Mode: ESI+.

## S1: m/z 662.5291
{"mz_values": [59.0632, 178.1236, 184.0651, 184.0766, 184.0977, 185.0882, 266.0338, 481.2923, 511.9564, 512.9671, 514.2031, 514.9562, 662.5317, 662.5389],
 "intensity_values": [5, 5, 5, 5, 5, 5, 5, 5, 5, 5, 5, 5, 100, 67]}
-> Ion formula probably C36H74N2O6P+. What was isolated is the M+1 isotope of that ion. RT = 406 s

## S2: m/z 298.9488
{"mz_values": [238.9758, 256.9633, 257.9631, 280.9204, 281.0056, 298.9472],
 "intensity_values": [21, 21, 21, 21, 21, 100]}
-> Reads as inorganic or metal-containing ion. RT = 31 s

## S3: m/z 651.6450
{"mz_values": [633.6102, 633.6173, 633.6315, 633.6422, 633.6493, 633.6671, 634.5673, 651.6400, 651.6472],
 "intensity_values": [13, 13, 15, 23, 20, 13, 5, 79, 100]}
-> Reads as inorganic or metal-containing ion. RT = 882 s

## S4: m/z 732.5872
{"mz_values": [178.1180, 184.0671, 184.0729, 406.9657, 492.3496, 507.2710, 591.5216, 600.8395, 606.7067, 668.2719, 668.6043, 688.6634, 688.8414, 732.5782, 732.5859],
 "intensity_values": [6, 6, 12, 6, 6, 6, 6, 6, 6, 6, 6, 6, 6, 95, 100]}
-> Probably PC O-33:1, C41H82NO7P, as [M+H]+. RT = 750 s

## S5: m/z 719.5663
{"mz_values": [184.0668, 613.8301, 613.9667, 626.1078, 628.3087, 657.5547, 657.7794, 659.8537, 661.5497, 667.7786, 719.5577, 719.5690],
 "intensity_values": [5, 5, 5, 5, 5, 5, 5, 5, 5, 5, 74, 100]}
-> Ion formula probably C39H80N2O7P+. This scan alone may not settle the call. RT = 412 s

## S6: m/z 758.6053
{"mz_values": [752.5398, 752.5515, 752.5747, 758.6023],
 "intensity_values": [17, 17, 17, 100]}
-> Ion formula probably C43H85NO7P+. This scan alone may not settle the call. RT = 757 s

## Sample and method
Source: Homo sapiens
Preparation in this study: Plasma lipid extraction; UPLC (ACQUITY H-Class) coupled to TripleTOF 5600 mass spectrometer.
Clinical group: cervical intraepithelial neoplasia grade 1
Material: plasma
Data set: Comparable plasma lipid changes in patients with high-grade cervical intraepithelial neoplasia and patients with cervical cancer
Tags: Cervical cancer, Lipid metabolism
Repository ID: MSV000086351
